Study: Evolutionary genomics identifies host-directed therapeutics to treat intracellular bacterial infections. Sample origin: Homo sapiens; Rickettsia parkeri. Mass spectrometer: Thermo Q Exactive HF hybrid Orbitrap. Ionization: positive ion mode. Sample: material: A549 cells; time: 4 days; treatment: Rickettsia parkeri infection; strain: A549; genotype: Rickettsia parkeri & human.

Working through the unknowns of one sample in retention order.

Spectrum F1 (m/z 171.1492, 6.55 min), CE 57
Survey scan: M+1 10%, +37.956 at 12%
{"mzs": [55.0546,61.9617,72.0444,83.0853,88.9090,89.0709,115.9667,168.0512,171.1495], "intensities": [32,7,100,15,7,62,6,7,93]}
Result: [M+H]+ of C9H18N2O, probably 3-Cyclohexyl-1,1-dimethylurea, CN(C)C(=O)NC1CCCCC1.
Possible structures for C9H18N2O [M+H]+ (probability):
- 71% 3-Cyclohexyl-1,1-dimethylurea, CN(C)C(=O)NC1CCCCC1
- 29% something else

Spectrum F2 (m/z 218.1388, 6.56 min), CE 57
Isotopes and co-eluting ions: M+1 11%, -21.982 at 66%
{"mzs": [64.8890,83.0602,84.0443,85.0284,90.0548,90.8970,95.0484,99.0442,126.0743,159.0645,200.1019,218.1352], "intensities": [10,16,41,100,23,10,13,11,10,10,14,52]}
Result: Fragments with one fitting formula: 99.0442 C5H7O2+, 90.0548 C3H8NO2+, 85.0284 C4H5O2+, 84.0443 C4H6NO+, 83.0602 C4H7N2+. Commonly read as 84.0443 (glutamate or glutamine fragment), though other structures fit.

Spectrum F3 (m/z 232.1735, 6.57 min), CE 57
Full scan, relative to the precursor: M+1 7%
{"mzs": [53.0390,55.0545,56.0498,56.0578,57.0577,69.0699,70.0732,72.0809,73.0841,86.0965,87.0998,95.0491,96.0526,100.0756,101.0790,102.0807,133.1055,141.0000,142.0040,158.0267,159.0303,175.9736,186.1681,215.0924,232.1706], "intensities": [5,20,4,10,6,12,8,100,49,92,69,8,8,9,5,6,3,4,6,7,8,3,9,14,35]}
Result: [M+H]+ of C11H22N2O3; a weak lead is Valylleucine, CC(C)CC(NC(=O)C(N)C(C)C)C(=O)O or something close to it. The selected precursor is its M+1 isotope peak.

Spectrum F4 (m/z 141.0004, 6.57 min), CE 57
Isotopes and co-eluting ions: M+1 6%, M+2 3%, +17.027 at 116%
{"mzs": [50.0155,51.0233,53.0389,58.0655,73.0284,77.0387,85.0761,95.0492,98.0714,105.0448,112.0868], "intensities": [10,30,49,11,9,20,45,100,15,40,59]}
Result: Main product ions: 77.0387 C6H5+, 53.0389 C4H5+, 51.0233 C4H3+. Composition C6H5O2S+; not identified further. Possibly formed in the source. Much of the strong signal is not assigned to this ion.

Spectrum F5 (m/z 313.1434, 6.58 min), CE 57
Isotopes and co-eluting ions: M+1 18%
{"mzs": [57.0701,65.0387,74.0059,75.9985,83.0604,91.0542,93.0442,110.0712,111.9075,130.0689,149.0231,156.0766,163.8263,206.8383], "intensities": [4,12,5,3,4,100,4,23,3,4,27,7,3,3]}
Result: Likely formula C19H20O4 ([M+H]+, ion C19H21O4+). This scan alone may not settle the call.
Possible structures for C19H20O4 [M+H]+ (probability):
- 30% Benzyl butyl phthalate, CCCCOC(=O)c1ccccc1C(=O)OCc1ccccc1
- 12% Neopentyl glycol dibenzoate, CC(C)(COC(=O)c1ccccc1)COC(=O)c1ccccc1
- 58% something else

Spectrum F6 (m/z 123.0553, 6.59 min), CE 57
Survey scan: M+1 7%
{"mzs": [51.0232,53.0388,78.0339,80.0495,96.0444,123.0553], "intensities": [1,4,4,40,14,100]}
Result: Mass differences fit HCN to 96.0444, HNCO to 80.0495, CH3NO to 78.0339. Peaks explained: 96.0444 C5H6NO+, 80.0495 C5H6N+, 78.0339 C5H4N+, 53.0388 C4H5+. [M+H]+ of C6H6N2O, probably Nicotinamide, NC(=O)c1cccnc1. Class: Pyridines and derivatives.
Possible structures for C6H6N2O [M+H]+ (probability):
- 89% Nicotinamide, NC(=O)c1cccnc1
- 11% something else

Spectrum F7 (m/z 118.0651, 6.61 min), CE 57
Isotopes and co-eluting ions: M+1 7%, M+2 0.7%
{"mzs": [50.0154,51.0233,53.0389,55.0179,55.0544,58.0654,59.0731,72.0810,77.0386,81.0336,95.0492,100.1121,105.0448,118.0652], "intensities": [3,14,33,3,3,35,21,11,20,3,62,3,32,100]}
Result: Fragment formulas: 77.0386 C6H5+, 53.0389 C4H5+, 51.0233 C4H3+. Composition C8H8N+; not identified further.

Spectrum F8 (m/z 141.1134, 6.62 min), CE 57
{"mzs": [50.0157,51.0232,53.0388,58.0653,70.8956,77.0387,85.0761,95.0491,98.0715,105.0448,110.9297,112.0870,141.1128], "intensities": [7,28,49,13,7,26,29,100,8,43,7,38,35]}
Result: Composition C6H13N4+; not identified further. The spectrum may be mixed.

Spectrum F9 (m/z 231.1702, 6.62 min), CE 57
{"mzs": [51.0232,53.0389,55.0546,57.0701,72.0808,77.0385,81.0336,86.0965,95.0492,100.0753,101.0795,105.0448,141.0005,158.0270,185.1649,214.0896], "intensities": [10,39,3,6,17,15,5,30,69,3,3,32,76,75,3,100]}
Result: Peaks explained: 95.0492 C6H7O+, 53.0389 C4H5+. Likely formula C11H22N2O3 ([M+H]+, ion C11H23N2O3+). Much of the strong signal is not assigned to this ion. The spectrum may be mixed.

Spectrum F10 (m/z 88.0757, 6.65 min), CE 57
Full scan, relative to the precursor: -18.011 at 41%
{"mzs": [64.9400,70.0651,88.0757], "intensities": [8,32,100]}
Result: Mass differences fit H2O to 70.0651. Likely formula C4H9NO ([M+H]+, ion C4H10NO+). This scan alone may not settle the call.
Possible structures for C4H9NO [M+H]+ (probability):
- 14% Isobutyramide, CC(C)C(N)=O
- 4% 2-(1-Aziridinyl)ethanol, OCCN1CC1
- 3% pyrrolidin-3-ol, OC1CCNC1
- 79% something else

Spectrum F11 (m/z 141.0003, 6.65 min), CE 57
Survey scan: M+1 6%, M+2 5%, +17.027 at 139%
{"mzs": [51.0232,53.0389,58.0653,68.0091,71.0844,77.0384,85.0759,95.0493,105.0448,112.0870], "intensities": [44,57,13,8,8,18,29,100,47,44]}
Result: Composition C6H5O2S+; not identified further. Much of the strong signal is not assigned to this ion.

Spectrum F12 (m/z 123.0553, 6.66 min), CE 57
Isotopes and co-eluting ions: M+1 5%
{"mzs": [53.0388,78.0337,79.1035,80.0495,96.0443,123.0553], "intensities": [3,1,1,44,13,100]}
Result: Mass differences fit HCN to 96.0443, HNCO to 80.0495. [M+H]+ of C6H6N2O, probably Nicotinamide, NC(=O)c1cccnc1.
Possible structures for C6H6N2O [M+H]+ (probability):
- 88% Nicotinamide, NC(=O)c1cccnc1
- 12% something else

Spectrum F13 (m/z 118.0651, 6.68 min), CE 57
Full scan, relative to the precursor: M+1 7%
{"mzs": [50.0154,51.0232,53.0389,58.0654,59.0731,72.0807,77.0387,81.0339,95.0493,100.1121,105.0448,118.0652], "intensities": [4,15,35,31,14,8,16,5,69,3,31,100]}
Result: Composition C8H8N+; not identified further. Possibly formed in the source.

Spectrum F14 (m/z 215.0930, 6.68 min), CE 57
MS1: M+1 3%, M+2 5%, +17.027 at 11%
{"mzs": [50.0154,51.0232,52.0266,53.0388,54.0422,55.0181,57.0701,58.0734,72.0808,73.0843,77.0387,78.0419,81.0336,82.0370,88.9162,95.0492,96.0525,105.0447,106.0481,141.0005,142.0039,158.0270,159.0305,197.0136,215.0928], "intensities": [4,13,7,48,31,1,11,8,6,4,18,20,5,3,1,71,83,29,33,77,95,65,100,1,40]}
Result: Mass differences fit C4H8 to 159.0305. Fragments with one fitting formula: 105.0447 C6H5N2+, 95.0492 C6H7O+, 77.0387 C6H5+, 53.0388 C4H5+, 51.0232 C4H3+.

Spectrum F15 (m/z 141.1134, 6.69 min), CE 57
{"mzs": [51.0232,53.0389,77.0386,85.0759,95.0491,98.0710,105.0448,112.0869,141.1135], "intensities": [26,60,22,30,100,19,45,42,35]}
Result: Composition C6H13N4+; not identified further. Class: Diazinanes. The spectrum may be mixed.

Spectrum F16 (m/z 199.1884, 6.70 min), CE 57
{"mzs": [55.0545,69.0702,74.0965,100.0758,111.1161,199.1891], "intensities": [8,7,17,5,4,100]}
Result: Best ion formula, uncertain: C12H24NO+. The selected precursor is its M+1 isotope peak.
